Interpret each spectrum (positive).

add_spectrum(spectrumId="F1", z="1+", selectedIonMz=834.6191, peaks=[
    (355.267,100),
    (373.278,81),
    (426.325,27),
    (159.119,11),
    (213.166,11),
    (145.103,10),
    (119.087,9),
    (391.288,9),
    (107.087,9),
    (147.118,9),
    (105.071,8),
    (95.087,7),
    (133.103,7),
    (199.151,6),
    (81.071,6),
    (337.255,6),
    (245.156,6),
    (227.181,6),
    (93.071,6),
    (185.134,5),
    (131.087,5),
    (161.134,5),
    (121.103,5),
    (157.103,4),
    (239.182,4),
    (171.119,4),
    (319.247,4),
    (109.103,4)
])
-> Fragments with one fitting formula: 107.087 C8H11+, 105.071 C8H9+, 95.087 C7H11+, 93.071 C7H9+, 81.071 C6H9+. RT = 6.2 min

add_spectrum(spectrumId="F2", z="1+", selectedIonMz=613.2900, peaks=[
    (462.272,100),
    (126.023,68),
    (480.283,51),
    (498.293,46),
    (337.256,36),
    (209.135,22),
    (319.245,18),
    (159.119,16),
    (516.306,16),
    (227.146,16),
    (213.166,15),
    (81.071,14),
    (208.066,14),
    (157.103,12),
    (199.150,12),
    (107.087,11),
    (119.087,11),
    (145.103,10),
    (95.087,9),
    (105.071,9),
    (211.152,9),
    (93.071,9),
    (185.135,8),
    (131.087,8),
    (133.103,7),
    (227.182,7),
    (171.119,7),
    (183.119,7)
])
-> Tentatively 3-Sulfocholyltaurine, CC(CCC(=O)NCCS(=O)(=O)O)C1CCC2C3C(O)CC4CC(OS(=O)(=O)O)CCC4(C)C3CC(O)C12C or a related isomer (C26H45NO10S2, [M+NH4]+). RT = 6.1 min.
Ranked candidates for C26H45NO10S2 [M+NH4]+: 3-Sulfocholyltaurine, CC(CCC(=O)NCCS(=O)(=O)O)C1CCC2C3C(O)CC4CC(OS(=O)(=O)O)CCC4(C)C3CC(O)C12C, p=0.26 | CC(CCC(=O)NCCS(=O)(=O)O)C1CCC2C3C(OS(=O)(=O)O)CC4CC(O)CCC4(C)C3CC(O)C12C, p=0.16 | none of these, p=0.58
Annotated peaks: 498.293: C23H48NO6S2+ loss of C3HNO4 | 319.245: C21H35S+ | 227.182: C14H27S+ | 227.146: C13H23OS+ | 213.166: C13H25S+ | 211.152: C13H23S+ | 209.135: C13H21S+ | 199.150: C12H23S+ | 185.135: C11H21S+ | 183.119: C11H19S+ | 171.119: C10H19S+ | 145.103: C11H13+ | 133.103: C10H13+ | 131.087: C10H11+ | 126.023: C2H8NO3S+ | 119.087: C9H11+ | 107.087: C8H11+ | 105.071: C8H9+ | 95.087: C7H11+ | 93.071: C7H9+ | 81.071: C6H9+

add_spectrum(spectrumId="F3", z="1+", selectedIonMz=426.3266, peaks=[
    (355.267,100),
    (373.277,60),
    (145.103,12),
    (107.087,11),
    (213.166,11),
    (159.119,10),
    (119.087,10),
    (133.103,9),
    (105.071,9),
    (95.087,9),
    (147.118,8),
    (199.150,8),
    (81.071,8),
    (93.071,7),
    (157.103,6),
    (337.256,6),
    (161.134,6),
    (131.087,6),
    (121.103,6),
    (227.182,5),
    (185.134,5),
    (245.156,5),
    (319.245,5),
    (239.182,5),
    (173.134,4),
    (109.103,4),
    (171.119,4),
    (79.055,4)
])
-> Fragments with one fitting formula: 121.103 C9H13+, 107.087 C8H11+, 105.071 C8H9+, 95.087 C7H11+, 93.071 C7H9+, 81.071 C6H9+. RT = 6.2 min

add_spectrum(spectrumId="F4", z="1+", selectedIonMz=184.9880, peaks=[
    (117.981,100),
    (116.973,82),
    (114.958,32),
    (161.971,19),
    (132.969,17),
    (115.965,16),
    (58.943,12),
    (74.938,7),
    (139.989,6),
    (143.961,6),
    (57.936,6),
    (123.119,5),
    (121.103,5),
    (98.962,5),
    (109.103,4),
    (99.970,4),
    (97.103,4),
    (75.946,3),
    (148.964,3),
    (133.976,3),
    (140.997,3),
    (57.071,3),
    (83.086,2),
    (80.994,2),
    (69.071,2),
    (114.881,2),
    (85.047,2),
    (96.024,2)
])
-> Reads as inorganic or metal-containing ion. RT = 6.2 min

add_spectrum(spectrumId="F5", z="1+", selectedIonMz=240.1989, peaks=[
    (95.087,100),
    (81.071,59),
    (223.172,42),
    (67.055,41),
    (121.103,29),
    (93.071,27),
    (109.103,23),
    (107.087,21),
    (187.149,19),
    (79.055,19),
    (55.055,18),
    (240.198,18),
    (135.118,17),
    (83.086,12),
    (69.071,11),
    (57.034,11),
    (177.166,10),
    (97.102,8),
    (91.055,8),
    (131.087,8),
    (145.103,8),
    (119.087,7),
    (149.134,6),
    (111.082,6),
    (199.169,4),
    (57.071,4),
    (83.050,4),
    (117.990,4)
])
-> Losses from the precursor: NH3 to 223.172. Fragments with one fitting formula: 135.118 C10H15+, 111.082 C7H11O+, 109.103 C8H13+, 107.087 C8H11+, 97.102 C7H13+, 95.087 C7H11+, 93.071 C7H9+, 83.086 C6H11+. RT = 6.1 min

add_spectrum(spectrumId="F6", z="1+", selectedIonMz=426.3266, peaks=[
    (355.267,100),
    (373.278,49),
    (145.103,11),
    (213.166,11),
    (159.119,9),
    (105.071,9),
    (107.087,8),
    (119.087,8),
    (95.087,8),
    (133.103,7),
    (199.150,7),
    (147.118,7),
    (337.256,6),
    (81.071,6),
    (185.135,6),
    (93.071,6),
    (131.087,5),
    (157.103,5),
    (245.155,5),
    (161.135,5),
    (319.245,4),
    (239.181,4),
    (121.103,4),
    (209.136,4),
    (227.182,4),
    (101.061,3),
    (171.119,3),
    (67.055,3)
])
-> Fragments with one fitting formula: 107.087 C8H11+, 105.071 C8H9+, 95.087 C7H11+, 93.071 C7H9+, 81.071 C6H9+. RT = 6.3 min

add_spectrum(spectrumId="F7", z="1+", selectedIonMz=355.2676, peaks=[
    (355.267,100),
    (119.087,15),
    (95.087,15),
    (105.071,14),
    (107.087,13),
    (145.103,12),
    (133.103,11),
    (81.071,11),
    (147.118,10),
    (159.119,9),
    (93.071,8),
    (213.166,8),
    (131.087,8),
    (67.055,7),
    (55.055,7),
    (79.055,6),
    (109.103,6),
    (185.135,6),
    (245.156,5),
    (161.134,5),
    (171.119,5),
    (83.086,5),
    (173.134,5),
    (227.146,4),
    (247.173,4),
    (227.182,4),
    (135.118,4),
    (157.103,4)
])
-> Candidate ion formulas, none certain: C21H39O2S+ (91% of fragment height). Fragments with one fitting formula: 135.118 C10H15+, 109.103 C8H13+, 107.087 C8H11+, 105.071 C8H9+, 95.087 C7H11+, 93.071 C7H9+, 83.086 C6H11+, 81.071 C6H9+, 79.055 C6H7+, 67.055 C5H7+, 55.055 C4H7+. RT = 6.3 min

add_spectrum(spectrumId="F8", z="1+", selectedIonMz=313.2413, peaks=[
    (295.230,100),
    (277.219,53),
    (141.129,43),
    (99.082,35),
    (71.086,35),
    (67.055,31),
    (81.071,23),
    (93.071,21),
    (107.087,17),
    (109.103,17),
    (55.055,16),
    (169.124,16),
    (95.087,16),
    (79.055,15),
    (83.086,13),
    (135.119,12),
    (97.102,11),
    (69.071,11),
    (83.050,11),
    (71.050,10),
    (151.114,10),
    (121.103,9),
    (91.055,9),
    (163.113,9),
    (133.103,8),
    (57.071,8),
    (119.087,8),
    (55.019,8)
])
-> Losses from the precursor: H2O to 295.230, 2 H2O to 277.219. Fragments with one fitting formula: 109.103 C8H13+, 107.087 C8H11+, 99.082 C6H11O+, 97.102 C7H13+, 95.087 C7H11+, 93.071 C7H9+, 91.055 C7H7+, 83.086 C6H11+, 81.071 C6H9+, 79.055 C6H7+, 71.086 C5H11+, 69.071 C5H9+, 67.055 C5H7+, 57.071 C4H9+, 55.055 C4H7+, 55.019 C3H3O+. RT = 6.2 min

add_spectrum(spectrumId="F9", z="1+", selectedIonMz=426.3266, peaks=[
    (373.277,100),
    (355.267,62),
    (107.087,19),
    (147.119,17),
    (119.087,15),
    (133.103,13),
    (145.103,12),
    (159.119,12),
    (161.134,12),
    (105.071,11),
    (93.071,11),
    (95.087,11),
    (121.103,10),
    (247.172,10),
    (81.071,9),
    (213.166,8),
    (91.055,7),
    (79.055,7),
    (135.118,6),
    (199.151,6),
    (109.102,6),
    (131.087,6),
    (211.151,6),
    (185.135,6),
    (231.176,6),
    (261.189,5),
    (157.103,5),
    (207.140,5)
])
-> Fragments with one fitting formula: 131.087 C10H11+, 121.103 C9H13+, 109.102 C8H13+, 107.087 C8H11+, 105.071 C8H9+, 95.087 C7H11+, 93.071 C7H9+, 91.055 C7H7+, 81.071 C6H9+, 79.055 C6H7+. RT = 6.1 min

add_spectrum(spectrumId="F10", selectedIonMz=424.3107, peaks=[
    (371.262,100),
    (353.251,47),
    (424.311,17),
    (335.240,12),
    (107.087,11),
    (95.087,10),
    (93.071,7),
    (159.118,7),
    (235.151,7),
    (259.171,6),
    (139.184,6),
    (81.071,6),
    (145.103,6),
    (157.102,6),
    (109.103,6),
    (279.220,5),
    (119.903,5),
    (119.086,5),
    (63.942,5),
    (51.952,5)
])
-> Composition C24H42NO5+; not identified further. This scan alone may not settle the call. Some main peaks are unassigned, so the spectrum may be mixed. RT = 6.2 min

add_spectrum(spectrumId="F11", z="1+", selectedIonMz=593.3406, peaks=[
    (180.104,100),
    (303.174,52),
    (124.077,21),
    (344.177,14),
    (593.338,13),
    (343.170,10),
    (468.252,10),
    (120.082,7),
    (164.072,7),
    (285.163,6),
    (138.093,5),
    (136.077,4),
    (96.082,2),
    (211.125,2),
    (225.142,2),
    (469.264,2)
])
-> Composition C33H45N4O6+; not identified further. Some main peaks are unassigned, so the spectrum may be mixed. RT = 6.2 min

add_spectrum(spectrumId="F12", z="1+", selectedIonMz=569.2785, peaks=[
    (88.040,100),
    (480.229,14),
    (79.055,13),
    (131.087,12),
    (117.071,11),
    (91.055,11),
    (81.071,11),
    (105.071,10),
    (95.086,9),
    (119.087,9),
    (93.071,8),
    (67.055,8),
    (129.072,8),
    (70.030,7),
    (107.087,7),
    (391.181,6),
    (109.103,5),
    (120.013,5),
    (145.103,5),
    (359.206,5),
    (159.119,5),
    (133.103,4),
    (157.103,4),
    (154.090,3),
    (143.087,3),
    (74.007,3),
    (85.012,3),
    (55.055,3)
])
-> Likely formula C28H44N2O6S2 ([M+H]+, ion C28H45N2O6S2+). RT = 6.2 min.
Annotated peaks: 159.119: C9H19S+ | 131.087: C10H11+ | 119.087: C9H11+ | 117.071: C9H9+ | 109.103: C8H13+ | 107.087: C8H11+ | 105.071: C8H9+ | 95.086: C7H11+ | 93.071: C7H9+ | 91.055: C7H7+ | 88.040: C3H6NO2+ | 81.071: C6H9+ | 79.055: C6H7+ | 70.030: C3H4NO+ | 67.055: C5H7+

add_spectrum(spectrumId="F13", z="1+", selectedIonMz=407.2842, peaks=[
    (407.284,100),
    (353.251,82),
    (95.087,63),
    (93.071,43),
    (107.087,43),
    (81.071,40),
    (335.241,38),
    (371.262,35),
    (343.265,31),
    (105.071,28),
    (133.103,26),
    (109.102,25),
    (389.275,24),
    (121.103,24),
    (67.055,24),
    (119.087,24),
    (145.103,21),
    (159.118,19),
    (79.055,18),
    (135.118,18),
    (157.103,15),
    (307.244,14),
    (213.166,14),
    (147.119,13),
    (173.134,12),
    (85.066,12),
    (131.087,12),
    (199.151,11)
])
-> Losses from the precursor: H2O to 389.275, 2 H2O to 371.262, 3 H2O to 353.251, CH2O2 + H2O to 343.265. Fragments with one fitting formula: 121.103 C9H13+, 109.102 C8H13+, 107.087 C8H11+, 105.071 C8H9+, 95.087 C7H11+, 93.071 C7H9+, 81.071 C6H9+, 79.055 C6H7+, 67.055 C5H7+. RT = 6.2 min

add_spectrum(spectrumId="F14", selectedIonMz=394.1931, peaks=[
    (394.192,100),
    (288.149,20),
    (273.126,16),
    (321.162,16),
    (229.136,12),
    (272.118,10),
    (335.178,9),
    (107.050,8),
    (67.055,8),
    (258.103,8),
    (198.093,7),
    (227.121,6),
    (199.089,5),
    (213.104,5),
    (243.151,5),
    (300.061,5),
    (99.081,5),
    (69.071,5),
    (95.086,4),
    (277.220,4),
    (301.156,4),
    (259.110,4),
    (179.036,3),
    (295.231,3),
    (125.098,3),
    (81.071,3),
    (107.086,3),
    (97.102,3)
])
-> Fragments with one fitting formula: 125.098 C8H13O+, 107.086 C8H11+, 107.050 C7H7O+, 97.102 C7H13+, 95.086 C7H11+, 81.071 C6H9+, 69.071 C5H9+, 67.055 C5H7+. RT = 6.1 min

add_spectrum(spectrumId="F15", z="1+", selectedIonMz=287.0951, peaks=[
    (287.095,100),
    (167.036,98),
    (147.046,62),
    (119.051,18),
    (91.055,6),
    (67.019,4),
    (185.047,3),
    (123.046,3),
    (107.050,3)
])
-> Candidate ion formulas, none certain: C16H16ClN2O+ (96% of fragment height). The first would be C16H15ClN2O as [M+H]+. Assuming C16H16ClN2O+: peaks explained: 167.036 C8H8ClN2+, 119.051 C8H7O+, 91.055 C7H7+, 67.019 C4H3O+. RT = 6.1 min

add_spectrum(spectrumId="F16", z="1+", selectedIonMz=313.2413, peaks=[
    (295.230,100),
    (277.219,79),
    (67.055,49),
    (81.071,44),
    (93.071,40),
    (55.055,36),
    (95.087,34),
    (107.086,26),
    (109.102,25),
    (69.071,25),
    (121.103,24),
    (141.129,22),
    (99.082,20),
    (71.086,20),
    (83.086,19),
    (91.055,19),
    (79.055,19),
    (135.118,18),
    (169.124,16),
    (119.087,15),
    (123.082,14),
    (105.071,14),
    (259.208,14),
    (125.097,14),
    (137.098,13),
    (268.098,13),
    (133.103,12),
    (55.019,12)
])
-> Composition C18H33O4+; not identified further. RT = 6.2 min.
Annotated peaks: 259.208: C18H27O+ loss of 3 H2O | 141.129: C9H17O+ loss of C9H16O3 | 125.097: C8H13O+ loss of C10H20O3 | 123.082: C8H11O+ loss of C10H22O3 | 121.103: C9H13+ loss of C9H20O4 | 119.087: C9H11+ loss of C9H22O4 | 109.102: C8H13+ | 107.086: C8H11+ | 105.071: C8H9+ | 99.082: C6H11O+ | 95.087: C7H11+ | 93.071: C7H9+ | 91.055: C7H7+ | 83.086: C6H11+ | 81.071: C6H9+ | 79.055: C6H7+ | 71.086: C5H11+ | 69.071: C5H9+ | 67.055: C5H7+ | 55.055: C4H7+ | 55.019: C3H3O+

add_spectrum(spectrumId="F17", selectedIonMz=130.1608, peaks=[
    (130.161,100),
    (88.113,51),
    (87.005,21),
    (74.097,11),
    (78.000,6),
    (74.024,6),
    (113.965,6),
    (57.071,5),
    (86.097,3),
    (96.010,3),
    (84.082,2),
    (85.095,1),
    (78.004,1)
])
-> Losses from the precursor: C3H6 to 88.113, C4H8 to 74.097. Fragments with one fitting formula: 88.113 C5H14N+, 86.097 C5H12N+, 74.097 C4H12N+, 57.071 C4H9+. RT = 6.3 min

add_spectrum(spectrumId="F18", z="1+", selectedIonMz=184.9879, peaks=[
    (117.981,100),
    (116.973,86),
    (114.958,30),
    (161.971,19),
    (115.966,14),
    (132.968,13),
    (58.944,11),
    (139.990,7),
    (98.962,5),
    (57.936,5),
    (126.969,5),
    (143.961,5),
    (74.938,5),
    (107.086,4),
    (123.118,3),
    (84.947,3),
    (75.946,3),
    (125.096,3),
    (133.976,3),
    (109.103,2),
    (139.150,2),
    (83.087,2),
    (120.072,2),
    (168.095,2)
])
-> Reads as inorganic or metal-containing ion. RT = 6.2 min

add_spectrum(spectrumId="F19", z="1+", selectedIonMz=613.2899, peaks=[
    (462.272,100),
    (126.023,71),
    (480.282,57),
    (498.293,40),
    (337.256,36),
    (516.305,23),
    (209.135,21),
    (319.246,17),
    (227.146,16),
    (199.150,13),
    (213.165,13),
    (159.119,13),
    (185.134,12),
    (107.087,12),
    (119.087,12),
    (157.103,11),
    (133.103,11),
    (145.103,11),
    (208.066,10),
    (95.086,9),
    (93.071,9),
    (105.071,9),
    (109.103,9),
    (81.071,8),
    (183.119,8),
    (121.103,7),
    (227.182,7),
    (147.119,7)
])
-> Tentatively 3-Sulfocholyltaurine, CC(CCC(=O)NCCS(=O)(=O)O)C1CCC2C3C(O)CC4CC(OS(=O)(=O)O)CCC4(C)C3CC(O)C12C or a related isomer (C26H45NO10S2, [M+NH4]+). Likely class: Steroids and steroid derivatives. RT = 6.2 min.
Ranked candidates for C26H45NO10S2 [M+NH4]+: 3-Sulfocholyltaurine, CC(CCC(=O)NCCS(=O)(=O)O)C1CCC2C3C(O)CC4CC(OS(=O)(=O)O)CCC4(C)C3CC(O)C12C, p=0.26 | CC(CCC(=O)NCCS(=O)(=O)O)C1CCC2C3C(OS(=O)(=O)O)CC4CC(O)CCC4(C)C3CC(O)C12C, p=0.16 | none of these, p=0.58
Annotated peaks: 498.293: C23H48NO6S2+ loss of C3HNO4 | 227.182: C14H27S+ | 227.146: C13H23OS+ | 213.165: C16H21+ | 209.135: C13H21S+ | 199.150: C12H23S+ | 185.134: C11H21S+ | 183.119: C14H15+ | 145.103: C11H13+ | 133.103: C10H13+ | 126.023: C2H8NO3S+ | 121.103: C9H13+ | 119.087: C9H11+ | 109.103: C8H13+ | 107.087: C8H11+ | 105.071: C8H9+ | 95.086: C7H11+ | 93.071: C7H9+ | 81.071: C6H9+

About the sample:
Sample origin: Mus musculus
Acquired on: Q Exactive
Project: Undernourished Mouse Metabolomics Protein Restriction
